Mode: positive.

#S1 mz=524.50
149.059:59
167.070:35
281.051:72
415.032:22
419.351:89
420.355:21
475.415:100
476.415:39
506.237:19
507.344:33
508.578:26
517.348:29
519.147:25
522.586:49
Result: Likely siloxane background ion. A better scan would help confirm this. Retention time: 22.4 min.

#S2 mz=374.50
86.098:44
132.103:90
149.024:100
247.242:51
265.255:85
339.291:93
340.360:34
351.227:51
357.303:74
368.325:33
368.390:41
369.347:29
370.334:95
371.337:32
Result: Likely siloxane background ion. A better scan would help confirm this. Retention time: 22.5 min.

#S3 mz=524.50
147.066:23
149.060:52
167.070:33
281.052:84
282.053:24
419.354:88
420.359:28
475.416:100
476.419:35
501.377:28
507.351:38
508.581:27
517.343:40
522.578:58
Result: Likely siloxane background ion. A better scan would help confirm this. Retention time: 22.5 min.

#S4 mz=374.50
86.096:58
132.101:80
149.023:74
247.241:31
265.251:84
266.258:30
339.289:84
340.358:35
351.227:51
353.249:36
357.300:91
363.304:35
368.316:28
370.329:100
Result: Likely siloxane background ion. A better scan would help confirm this. Retention time: 22.5 min.

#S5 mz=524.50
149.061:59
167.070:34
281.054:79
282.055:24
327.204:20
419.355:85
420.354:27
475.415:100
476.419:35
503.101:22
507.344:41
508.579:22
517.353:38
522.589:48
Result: Likely siloxane background ion. A better scan would help confirm this. Retention time: 22.5 min.

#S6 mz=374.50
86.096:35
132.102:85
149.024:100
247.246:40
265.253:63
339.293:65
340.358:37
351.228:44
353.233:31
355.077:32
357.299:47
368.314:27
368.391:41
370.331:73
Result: Likely siloxane background ion. A better scan would help confirm this. Retention time: 22.5 min.

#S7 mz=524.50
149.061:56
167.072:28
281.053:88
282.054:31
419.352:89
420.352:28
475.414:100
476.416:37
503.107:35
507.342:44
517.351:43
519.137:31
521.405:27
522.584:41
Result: Likely siloxane background ion. A better scan would help confirm this. Retention time: 22.5 min.

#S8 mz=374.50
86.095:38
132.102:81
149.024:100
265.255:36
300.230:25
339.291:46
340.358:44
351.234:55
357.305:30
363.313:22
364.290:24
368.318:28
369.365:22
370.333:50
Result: Likely siloxane background ion. A better scan would help confirm this. Retention time: 22.5 min.

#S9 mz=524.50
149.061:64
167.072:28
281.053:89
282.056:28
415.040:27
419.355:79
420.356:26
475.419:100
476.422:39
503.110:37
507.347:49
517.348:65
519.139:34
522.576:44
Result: Likely siloxane background ion. A better scan would help confirm this. Retention time: 22.5 min.

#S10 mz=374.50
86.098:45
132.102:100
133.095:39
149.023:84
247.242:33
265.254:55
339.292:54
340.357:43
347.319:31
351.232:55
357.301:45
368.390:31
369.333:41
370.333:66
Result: Likely siloxane background ion. A better scan would help confirm this. Retention time: 22.5 min.

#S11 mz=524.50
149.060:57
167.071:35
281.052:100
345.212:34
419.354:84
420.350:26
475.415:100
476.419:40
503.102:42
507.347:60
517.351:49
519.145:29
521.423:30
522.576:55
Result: Likely siloxane background ion. A better scan would help confirm this. Retention time: 22.5 min.

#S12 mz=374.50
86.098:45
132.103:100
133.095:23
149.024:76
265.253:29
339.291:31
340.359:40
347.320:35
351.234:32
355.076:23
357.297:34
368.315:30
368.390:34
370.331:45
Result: Likely siloxane background ion. A better scan would help confirm this. Retention time: 22.5 min.

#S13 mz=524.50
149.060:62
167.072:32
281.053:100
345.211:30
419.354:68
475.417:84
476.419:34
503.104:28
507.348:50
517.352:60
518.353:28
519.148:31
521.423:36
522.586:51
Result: Likely siloxane background ion. A better scan would help confirm this. Retention time: 22.5 min.

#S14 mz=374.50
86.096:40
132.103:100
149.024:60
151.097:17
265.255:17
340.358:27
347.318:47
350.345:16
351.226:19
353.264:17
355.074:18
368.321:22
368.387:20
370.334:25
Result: Likely siloxane background ion. A better scan would help confirm this. Retention time: 22.5 min.

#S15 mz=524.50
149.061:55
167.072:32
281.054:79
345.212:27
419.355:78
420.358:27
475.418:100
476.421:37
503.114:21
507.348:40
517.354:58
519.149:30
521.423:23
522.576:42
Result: Likely siloxane background ion. A better scan would help confirm this. Retention time: 22.5 min.

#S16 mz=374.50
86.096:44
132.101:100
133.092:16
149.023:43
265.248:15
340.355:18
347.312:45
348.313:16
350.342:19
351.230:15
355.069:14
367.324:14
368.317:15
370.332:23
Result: Likely siloxane background ion. A better scan would help confirm this. Retention time: 22.5 min.

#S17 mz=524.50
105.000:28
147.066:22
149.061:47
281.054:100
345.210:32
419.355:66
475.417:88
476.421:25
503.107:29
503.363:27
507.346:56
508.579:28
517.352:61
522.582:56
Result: Likely siloxane background ion. A better scan would help confirm this. Retention time: 22.5 min.

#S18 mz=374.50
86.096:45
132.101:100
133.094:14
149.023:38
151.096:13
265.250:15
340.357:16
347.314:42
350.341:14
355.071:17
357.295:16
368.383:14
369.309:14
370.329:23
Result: Likely siloxane background ion. A better scan would help confirm this. Retention time: 22.5 min.

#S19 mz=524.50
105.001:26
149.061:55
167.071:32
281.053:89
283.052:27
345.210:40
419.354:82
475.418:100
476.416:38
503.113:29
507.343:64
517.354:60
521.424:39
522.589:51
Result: Likely siloxane background ion. A better scan would help confirm this. Retention time: 22.5 min.

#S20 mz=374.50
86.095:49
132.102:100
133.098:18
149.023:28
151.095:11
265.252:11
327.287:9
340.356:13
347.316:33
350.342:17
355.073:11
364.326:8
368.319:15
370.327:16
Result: Likely siloxane background ion. A better scan would help confirm this. Retention time: 22.6 min.

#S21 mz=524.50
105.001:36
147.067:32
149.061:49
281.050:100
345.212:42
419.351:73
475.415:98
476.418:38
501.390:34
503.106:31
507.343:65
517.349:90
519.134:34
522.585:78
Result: Likely siloxane background ion. A better scan would help confirm this. Retention time: 22.6 min.

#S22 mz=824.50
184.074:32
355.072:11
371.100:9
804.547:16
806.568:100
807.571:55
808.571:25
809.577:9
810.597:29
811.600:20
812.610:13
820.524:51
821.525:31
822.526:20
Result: Likely siloxane background ion. A better scan would help confirm this. Retention time: 22.6 min.

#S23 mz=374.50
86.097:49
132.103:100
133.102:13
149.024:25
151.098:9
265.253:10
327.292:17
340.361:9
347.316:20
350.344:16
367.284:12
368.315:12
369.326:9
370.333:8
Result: Likely siloxane background ion. A better scan would help confirm this. Retention time: 22.6 min.

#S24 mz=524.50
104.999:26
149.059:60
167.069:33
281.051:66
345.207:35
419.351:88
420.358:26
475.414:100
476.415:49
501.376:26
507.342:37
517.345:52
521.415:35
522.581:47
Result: Likely siloxane background ion. A better scan would help confirm this. Retention time: 22.6 min.

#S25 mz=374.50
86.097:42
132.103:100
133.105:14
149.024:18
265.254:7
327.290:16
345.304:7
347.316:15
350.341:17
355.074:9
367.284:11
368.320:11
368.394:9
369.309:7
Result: Likely siloxane background ion. A better scan would help confirm this. Retention time: 22.6 min.

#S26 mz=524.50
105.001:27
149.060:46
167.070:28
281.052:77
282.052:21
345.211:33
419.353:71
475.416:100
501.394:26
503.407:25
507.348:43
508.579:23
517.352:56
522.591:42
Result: Likely siloxane background ion. A better scan would help confirm this. Retention time: 22.6 min.

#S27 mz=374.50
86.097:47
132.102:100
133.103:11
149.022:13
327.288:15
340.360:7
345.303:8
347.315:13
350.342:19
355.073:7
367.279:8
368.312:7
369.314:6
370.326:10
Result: Likely siloxane background ion. A better scan would help confirm this. Retention time: 22.6 min.

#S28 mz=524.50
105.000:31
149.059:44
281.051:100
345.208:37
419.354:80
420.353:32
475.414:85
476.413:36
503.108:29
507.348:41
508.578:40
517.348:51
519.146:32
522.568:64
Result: Likely siloxane background ion. A better scan would help confirm this. Retention time: 22.6 min.

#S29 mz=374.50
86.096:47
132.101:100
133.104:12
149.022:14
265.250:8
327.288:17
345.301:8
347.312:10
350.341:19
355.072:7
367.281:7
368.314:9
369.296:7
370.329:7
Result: Likely siloxane background ion. A better scan would help confirm this. Retention time: 22.6 min.

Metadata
Organism or sample type: Homo sapiens
MS platform: TripleTOF 5600+
Material: serum
Method: SWATH positive mode
Clinical group: NASH without carcinoma
Study: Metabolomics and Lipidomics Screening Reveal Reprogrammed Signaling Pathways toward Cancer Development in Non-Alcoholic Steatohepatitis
Tags: NASH, HCC, Cancer, Metabolomics
